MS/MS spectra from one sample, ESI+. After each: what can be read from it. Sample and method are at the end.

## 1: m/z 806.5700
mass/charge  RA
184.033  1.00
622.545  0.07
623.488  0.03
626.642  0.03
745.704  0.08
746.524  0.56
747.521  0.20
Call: Ion formula probably C46H81NO8P+. A better scan would help confirm this. tR 18.1 min.

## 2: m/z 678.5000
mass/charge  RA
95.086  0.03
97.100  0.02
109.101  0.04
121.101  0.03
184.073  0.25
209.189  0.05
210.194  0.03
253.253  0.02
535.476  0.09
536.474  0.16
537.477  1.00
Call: Ion formula probably C44H69ClNO2+. A better scan would help confirm this. tR 18.1 min.

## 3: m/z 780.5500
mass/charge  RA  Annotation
146.982  0.46  C2H5NaO4P+
157.872  0.03
160.022  0.03
315.796  0.03
395.125  0.03
414.412  0.03
575.501  0.34
597.484  1.00
635.604  0.03
640.319  0.04
718.014  0.04
721.476  0.68  C39H71NaO8P+
750.737  0.04
780.551  0.29  C42H80NNaO8P+ (precursor)
Call: C42H80NNaO8P+; most likely C42H80NO8P as [M+Na]+. No structure assigned. Class: Glycerophospholipids. Confidence 0.81. tR 19.0 min.

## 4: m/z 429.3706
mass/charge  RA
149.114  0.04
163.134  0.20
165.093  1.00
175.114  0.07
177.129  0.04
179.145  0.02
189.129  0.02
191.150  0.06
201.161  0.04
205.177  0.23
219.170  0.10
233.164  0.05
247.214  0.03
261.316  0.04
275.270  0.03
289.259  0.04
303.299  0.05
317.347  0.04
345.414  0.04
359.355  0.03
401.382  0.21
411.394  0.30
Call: Composition C29H49O2+; not identified further. A better scan would help confirm this. tR 19.1 min.

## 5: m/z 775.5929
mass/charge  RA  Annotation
146.982  1.00
184.073  0.04  C5H15NO4P+
225.221  0.02
272.296  0.03
427.221  0.02
474.297  0.06  C24H45NO6P+
570.547  0.50
571.550  0.09
592.529  0.71  C37H70NO4+
593.532  0.12
716.521  0.19  C39H75NO8P+
717.526  0.04
775.595  0.07  C42H84N2O8P+ (precursor)
Call: Ion formula probably C42H84N2O8P+. A better scan would help confirm this. Confidence 0.78. tR 19.4 min.

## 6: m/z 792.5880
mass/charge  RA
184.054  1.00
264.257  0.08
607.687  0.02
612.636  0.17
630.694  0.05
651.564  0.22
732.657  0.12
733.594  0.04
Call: Ion formula probably C46H83NO7P+. A better scan would help confirm this. tR 19.7 min.

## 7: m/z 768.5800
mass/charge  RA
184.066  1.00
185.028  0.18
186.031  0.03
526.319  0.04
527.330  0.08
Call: Ion formula probably C44H81NO7P+. What was isolated is the M+2 isotope of that ion. tR 19.7 min.

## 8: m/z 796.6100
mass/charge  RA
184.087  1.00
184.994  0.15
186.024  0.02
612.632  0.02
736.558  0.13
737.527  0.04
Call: Tentatively the lipid PC O-38:5 (C46H84NO7P, [M+H]+). What was isolated is the M+2 isotope of that ion. Confidence 0.58. tR 20.1 min.

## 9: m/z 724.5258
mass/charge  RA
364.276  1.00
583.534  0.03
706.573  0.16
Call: Tentatively the lipid PE 36:3 (C41H76NO8P, [M+H-H2O]+). A better scan would help confirm this. Confidence 0.64. tR 20.2 min.

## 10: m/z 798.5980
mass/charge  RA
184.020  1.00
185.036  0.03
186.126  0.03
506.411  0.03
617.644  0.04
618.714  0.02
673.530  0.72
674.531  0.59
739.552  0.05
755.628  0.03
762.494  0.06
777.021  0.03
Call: Ion formula probably C45H85NO8P+. A better scan would help confirm this. tR 20.3 min.

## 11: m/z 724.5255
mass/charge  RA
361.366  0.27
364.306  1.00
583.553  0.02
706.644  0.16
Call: Ion formula probably C41H75NO7P+. A better scan would help confirm this. tR 20.3 min.

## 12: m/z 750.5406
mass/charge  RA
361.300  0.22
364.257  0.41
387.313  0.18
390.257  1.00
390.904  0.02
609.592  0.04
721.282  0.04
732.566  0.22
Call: Ion formula probably C43H77NO7P+. A better scan would help confirm this. tR 20.4 min.

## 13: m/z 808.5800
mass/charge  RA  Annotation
94.861  0.02
133.098  0.02
146.982  0.60  C2H5NaO4P+
199.179  0.02
203.121  0.03
206.197  0.03
297.320  0.02
347.077  0.02
350.434  0.03
389.772  0.02
410.783  0.03
497.582  0.03
507.459  0.03
549.635  0.03
570.911  0.03
603.535  0.29  C39H71O4+
607.196  0.02
625.515  1.00
670.436  0.03
749.508  0.66  C41H75NaO8P+
808.582  0.43  C44H84NNaO8P+ (precursor)
Call: Ion formula probably C44H84NNaO8P+. Class: Glycerophospholipids. Confidence 0.64. tR 20.9 min.

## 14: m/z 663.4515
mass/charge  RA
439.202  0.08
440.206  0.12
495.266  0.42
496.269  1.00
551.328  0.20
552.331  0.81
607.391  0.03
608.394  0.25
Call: Likely Tris(2,4-di-tert-butylphenyl)phosphate, CC(C)(C)c1ccc(OP(=O)(Oc2ccc(C(C)(C)C)cc2C(C)(C)C)Oc2ccc(C(C)(C)C)cc2C(C)(C)C)c(C(C)(C)C)c1 (C42H63O4P, [M+H]+). tR 21.2 min.

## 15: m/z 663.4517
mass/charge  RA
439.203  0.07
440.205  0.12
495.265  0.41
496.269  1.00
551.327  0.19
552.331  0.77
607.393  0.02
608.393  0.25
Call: Likely Tris(2,4-di-tert-butylphenyl)phosphate, CC(C)(C)c1ccc(OP(=O)(Oc2ccc(C(C)(C)C)cc2C(C)(C)C)Oc2ccc(C(C)(C)C)cc2C(C)(C)C)c(C(C)(C)C)c1 (C42H63O4P, [M+H]+). tR 21.3 min.

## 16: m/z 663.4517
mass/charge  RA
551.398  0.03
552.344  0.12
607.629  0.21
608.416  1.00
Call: Composition C42H64O4P+; not identified further. A better scan would help confirm this. tR 21.3 min.

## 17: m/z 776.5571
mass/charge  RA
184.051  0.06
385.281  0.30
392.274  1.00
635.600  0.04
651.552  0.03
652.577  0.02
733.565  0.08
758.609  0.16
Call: Ion formula probably C45H79NO7P+. A better scan would help confirm this. tR 21.7 min.

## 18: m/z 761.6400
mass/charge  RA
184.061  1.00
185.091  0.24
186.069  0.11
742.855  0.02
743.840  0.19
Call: Ion formula probably C43H88N2O6P+. What was isolated is the M+2 isotope of that ion. tR 22.1 min.

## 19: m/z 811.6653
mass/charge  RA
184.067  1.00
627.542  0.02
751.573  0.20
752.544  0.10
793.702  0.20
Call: Composition C47H92N2O6P+; not identified further. A better scan would help confirm this. Much of the strong signal is not assigned to this ion. tR 22.2 min.

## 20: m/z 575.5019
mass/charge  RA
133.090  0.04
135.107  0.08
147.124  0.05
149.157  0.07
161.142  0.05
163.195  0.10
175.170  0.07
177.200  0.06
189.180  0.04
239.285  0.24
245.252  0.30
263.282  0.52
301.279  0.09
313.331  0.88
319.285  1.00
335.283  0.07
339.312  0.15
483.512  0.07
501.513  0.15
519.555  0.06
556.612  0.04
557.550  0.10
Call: Composition C37H67O4+; not identified further. A better scan would help confirm this. tR 22.5 min.

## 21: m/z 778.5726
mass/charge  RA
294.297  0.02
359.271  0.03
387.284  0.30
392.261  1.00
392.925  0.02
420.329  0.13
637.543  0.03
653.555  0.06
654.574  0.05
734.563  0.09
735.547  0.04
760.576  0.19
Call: Ion formula probably C45H81NO7P+. Confidence 0.80. tR 22.5 min.

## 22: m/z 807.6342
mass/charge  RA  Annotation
146.982  0.12  C2H5NaO4P+
184.073  0.03
584.576  0.03
602.586  0.02
624.568  1.00
748.561  0.29  C42H80NNaO6P+
807.640  0.03  C45H89N2NaO6P+ (precursor)
Call: Tentatively the lipid SM 40:2;O2 (C45H89N2O6P, [M+Na]+). Confidence 0.51. tR 22.5 min.

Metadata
Acquired on: LTQ Velos ETD
Study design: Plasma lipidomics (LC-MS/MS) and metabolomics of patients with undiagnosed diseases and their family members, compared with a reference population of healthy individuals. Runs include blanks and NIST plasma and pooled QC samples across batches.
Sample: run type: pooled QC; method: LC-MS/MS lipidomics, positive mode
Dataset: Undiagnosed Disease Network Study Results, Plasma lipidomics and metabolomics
